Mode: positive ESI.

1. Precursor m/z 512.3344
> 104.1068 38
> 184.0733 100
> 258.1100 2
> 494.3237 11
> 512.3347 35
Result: A weak lead: LPC 16:0;O, C24H50NO8P, [M+H]+. Retention time: 224 s.
Peak assignments: 512.3347: C24H51NO8P+ (precursor); 494.3237: C24H49NO7P+ loss of H2O; 184.0733: C5H15NO4P+; 104.1068: C5H14NO+

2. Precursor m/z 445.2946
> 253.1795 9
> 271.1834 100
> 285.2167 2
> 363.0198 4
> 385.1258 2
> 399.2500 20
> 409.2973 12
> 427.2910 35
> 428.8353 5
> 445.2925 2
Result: Composition C27H41O5+; not identified further. A better scan would help confirm this. Some main peaks are unassigned, so the spectrum may be mixed. Retention time: 229 s.

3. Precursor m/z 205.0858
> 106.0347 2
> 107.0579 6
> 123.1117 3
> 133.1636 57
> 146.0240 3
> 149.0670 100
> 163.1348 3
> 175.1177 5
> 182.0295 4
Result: Composition C12H13O3+; not identified further. A better scan would help confirm this. Some main peaks are unassigned, so the spectrum may be mixed. Retention time: 238 s.

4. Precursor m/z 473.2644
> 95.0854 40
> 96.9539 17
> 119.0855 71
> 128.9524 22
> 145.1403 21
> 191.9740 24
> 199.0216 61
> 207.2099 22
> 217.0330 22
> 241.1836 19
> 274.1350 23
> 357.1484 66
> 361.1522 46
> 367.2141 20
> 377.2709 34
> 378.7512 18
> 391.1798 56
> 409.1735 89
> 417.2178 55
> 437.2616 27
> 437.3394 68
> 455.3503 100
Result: Low-mass fragments fit 119.0855 C9H11+, 95.0854 C7H11+. Retention time: 239 s.

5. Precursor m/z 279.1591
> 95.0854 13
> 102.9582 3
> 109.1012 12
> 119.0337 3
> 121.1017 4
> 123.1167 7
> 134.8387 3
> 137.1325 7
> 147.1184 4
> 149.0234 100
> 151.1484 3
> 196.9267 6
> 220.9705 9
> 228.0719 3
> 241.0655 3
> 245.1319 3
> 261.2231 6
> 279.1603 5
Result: Likely formula C16H22O4 ([M+H]+, ion C16H23O4+). Class: Benzene and substituted derivatives. Retention time: 242 s.
Peak assignments: 279.1603: C16H23O4+ (precursor); 149.0234: C8H5O3+ loss of C8H18O; 137.1325: C10H17+ loss of C6H6O4; 123.1167: C9H15+ loss of C7H8O4; 121.1017: C9H13+ loss of C7H10O4; 109.1012: C8H13+ loss of C8H10O4; 95.0854: C7H11+ loss of C9H12O4
Structure candidates for C16H22O4 [M+H]+, most likely first: Dibutyl phthalate, CCCCOC(=O)c1ccccc1C(=O)OCCCC 0.30; Diisobutyl phthalate, CC(C)COC(=O)c1ccccc1C(=O)OCC(C)C 0.11; MEHP, CCCCC(CC)COC(=O)c1ccccc1C(=O)O 0.08; Octyl hydrogen phthalate, CCCCCCCCOC(=O)c1ccccc1C(=O)O 0.05; something else 0.46

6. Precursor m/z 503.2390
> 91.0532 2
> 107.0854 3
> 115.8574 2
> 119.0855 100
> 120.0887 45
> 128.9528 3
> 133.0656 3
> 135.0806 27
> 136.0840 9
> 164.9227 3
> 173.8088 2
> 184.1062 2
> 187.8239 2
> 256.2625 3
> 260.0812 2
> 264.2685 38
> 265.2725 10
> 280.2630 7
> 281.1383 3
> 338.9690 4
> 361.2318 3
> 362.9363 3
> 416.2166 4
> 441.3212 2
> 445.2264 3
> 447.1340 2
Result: Low-mass fragments fit 135.0806 C9H11O+, 119.0855 C9H11+. Retention time: 244 s.

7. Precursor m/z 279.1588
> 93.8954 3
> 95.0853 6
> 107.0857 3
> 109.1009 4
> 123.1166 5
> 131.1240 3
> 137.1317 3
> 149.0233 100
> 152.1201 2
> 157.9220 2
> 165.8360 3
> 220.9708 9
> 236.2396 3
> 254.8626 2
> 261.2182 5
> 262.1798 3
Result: Likely formula C16H22O4 ([M+H]+, ion C16H23O4+). Class: Benzene and substituted derivatives. Retention time: 251 s.
Peak assignments: 149.0233: C8H5O3+ loss of C8H18O; 123.1166: C9H15+ loss of C7H8O4; 95.0853: C7H11+ loss of C9H12O4
Structure candidates for C16H22O4 [M+H]+, most likely first: Dibutyl phthalate, CCCCOC(=O)c1ccccc1C(=O)OCCCC 0.30; Diisobutyl phthalate, CC(C)COC(=O)c1ccccc1C(=O)OCC(C)C 0.11; MEHP, CCCCC(CC)COC(=O)c1ccccc1C(=O)O 0.08; Octyl hydrogen phthalate, CCCCCCCCOC(=O)c1ccccc1C(=O)O 0.05; something else 0.46

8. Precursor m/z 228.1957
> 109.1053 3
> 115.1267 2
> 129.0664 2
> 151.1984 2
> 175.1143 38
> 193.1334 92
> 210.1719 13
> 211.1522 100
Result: Composition C13H26NO2+; not identified further. A better scan would help confirm this. Some main peaks are unassigned, so the spectrum may be mixed. Retention time: 256 s.

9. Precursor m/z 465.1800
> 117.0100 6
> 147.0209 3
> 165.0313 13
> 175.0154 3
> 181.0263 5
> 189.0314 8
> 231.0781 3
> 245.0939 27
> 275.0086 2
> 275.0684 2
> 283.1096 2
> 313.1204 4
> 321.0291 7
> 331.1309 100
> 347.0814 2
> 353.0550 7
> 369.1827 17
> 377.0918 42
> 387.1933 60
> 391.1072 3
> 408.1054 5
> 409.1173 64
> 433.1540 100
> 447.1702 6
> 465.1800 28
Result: Losses from the precursor: CH4O to 433.1540, C4H8 to 409.1173. Candidate ion formulas, none certain: C20H35O8P2+, score 0.56. If right, neutral C20H34O8P2, [M+H]+. Under C20H35O8P2+: fragments: 447.1702 C20H33O7P2+, 433.1540 C19H31O7P2+, 409.1173 C16H27O8P2+, 377.0918 C15H23O7P2+, 369.1827 C19H30O5P+, 353.0550 C12H19O8P2+, 321.0291 C11H15O7P2+, 313.1204 C15H22O5P+, 245.0939 C11H18O4P+, 189.0314 C7H10O4P+, 181.0263 C5H10O5P+, 165.0313 C5H10O4P+. Retention time: 267 s.

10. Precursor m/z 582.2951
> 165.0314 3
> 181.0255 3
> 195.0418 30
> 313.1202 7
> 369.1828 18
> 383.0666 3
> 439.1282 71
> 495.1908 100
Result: Candidate ion formulas, none certain: C26H50NO9P2+, score 0.27. Retention time: 270 s.

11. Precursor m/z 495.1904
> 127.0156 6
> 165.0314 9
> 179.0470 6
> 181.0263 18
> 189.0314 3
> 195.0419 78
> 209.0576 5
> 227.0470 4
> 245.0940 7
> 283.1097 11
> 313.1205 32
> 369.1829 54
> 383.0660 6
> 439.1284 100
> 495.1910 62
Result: Losses from the precursor: C4H8 to 439.1284. Candidate ion formulas, none certain: C21H37O9P2+, score 0.79. If right, neutral C21H36O9P2, [M+H]+. Under C21H37O9P2+: assigned ions: 439.1284 C17H29O9P2+, 383.0660 C13H21O9P2+, 369.1829 C19H30O5P+, 313.1205 C15H22O5P+, 283.1097 C14H20O4P+, 245.0940 C11H18O4P+, 209.0576 C7H14O5P+, 195.0419 C6H12O5P+, 181.0263 C5H10O5P+, 179.0470 C6H12O4P+, 165.0314 C5H10O4P+, 127.0156 C2H8O4P+. Retention time: 273 s.

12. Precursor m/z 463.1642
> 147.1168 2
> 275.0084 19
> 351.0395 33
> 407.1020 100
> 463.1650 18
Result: Losses from the precursor: C4H8 to 407.1020. Candidate ion formulas, none certain: C20H33O8P2+, score 0.13. Retention time: 274 s.

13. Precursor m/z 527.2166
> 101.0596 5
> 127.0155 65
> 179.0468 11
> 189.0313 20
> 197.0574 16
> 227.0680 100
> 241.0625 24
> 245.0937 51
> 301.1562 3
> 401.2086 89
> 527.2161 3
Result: Likely formula C22H40O10P2 ([M+H]+, ion C22H41O10P2+). Retention time: 276 s.
Peak assignments: 527.2161: C22H41O10P2+ (precursor); 401.2086: C20H34O6P+ loss of C2H7O4P; 245.0937: C11H18O4P+; 241.0625: C11H14O4P+; 227.0680: C7H16O6P+; 197.0574: C6H14O5P+; 189.0313: C7H10O4P+; 179.0468: C6H12O4P+; 127.0155: C2H8O4P+; 101.0596: C5H9O2+
Structure candidates for C22H40O10P2 [M+H]+, most likely first: COP(=O)(OC)OCC(CO)(CO)COP(=O)(OC)Oc1ccc(C(C)(C)C)cc1C(C)(C)C (in silico) 0.14; something else 0.86

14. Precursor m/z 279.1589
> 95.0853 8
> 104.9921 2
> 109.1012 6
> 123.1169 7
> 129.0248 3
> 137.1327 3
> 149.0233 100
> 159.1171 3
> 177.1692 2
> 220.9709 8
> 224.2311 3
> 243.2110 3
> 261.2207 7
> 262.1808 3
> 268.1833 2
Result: Tentatively Dibutyl phthalate, CCCCOC(=O)c1ccccc1C(=O)OCCCC or a related isomer (C16H22O4, [M+H]+). Retention time: 277 s.
Peak assignments: 149.0233: C8H5O3+ loss of C8H18O; 123.1169: C9H15+ loss of C7H8O4; 109.1012: C8H13+ loss of C8H10O4; 95.0853: C7H11+ loss of C9H12O4
Structure candidates for C16H22O4 [M+H]+, most likely first: Dibutyl phthalate, CCCCOC(=O)c1ccccc1C(=O)OCCCC 0.50; Diisobutyl phthalate, CC(C)COC(=O)c1ccccc1C(=O)OCC(C)C 0.07; MEHP, CCCCC(CC)COC(=O)c1ccccc1C(=O)O 0.05; something else 0.38

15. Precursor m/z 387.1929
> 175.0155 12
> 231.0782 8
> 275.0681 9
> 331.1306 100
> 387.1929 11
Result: Losses from the precursor: C4H8 to 331.1306. Candidate ion formulas, none certain: C19H32O6P+, score 0.22. Retention time: 279 s.

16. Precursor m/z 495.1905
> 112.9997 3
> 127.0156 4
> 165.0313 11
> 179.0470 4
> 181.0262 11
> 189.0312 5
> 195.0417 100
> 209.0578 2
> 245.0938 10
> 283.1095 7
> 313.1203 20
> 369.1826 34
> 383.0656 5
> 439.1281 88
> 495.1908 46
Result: Losses from the precursor: C4H8 to 439.1281. Candidate ion formulas, none certain: C21H37O9P2+, score 0.79. If right, neutral C21H36O9P2, [M+H]+. Under C21H37O9P2+: main product ions: 439.1281 C17H29O9P2+, 383.0656 C13H21O9P2+, 369.1826 C19H30O5P+, 313.1203 C15H22O5P+, 283.1095 C14H20O4P+, 245.0938 C11H18O4P+, 195.0417 C6H12O5P+, 189.0312 C7H10O4P+, 181.0262 C5H10O5P+, 179.0470 C6H12O4P+, 165.0313 C5H10O4P+. Retention time: 282 s.

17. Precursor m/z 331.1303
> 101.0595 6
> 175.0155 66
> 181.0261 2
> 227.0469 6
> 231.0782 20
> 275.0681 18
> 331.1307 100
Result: Ion formula probably C15H24O6P+. Retention time: 283 s.
Peak assignments: 331.1307: C15H24O6P+ (precursor); 275.0681: C11H16O6P+ loss of C4H8; 231.0782: C10H16O4P+ loss of C5H8O2; 227.0469: C10H12O4P+ loss of C5H12O2; 175.0155: C6H8O4P+ loss of C9H16O2; 101.0595: C5H9O2+
Structure candidates for C15H23O6P [M+H]+, most likely first: CCCCOP(=O)(OCC1(CO)COC1)Oc1ccccc1 (in silico) 0.15; something else 0.85

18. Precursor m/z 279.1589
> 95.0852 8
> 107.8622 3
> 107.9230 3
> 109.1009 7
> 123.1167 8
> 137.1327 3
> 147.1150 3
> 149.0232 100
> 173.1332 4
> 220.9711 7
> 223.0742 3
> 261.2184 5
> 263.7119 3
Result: Tentatively Dibutyl phthalate, CCCCOC(=O)c1ccccc1C(=O)OCCCC or a related isomer (C16H22O4, [M+H]+). Retention time: 284 s.
Peak assignments: 173.1332: C13H17+ loss of C3H6O4; 149.0232: C8H5O3+ loss of C8H18O; 123.1167: C9H15+ loss of C7H8O4; 109.1009: C8H13+ loss of C8H10O4; 95.0852: C7H11+ loss of C9H12O4
Structure candidates for C16H22O4 [M+H]+, most likely first: Dibutyl phthalate, CCCCOC(=O)c1ccccc1C(=O)OCCCC 0.50; Diisobutyl phthalate, CC(C)COC(=O)c1ccccc1C(=O)OCC(C)C 0.07; MEHP, CCCCC(CC)COC(=O)c1ccccc1C(=O)O 0.05; something else 0.38

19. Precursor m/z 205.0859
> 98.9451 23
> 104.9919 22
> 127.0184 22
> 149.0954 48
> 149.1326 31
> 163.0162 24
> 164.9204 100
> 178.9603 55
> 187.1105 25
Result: Ion formula probably C12H13O3+. A better scan would help confirm this. Retention time: 285 s.

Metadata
Species: Homo sapiens
MS platform: LTQ Velos ETD
Preparation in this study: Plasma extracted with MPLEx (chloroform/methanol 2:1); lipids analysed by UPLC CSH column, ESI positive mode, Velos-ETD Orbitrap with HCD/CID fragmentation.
Material: blood plasma
Clinical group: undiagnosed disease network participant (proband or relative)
Method: LC-MS/MS lipidomics, positive mode
Study: Undiagnosed Disease Network Study Results, Plasma lipidomics and metabolomics
Tags: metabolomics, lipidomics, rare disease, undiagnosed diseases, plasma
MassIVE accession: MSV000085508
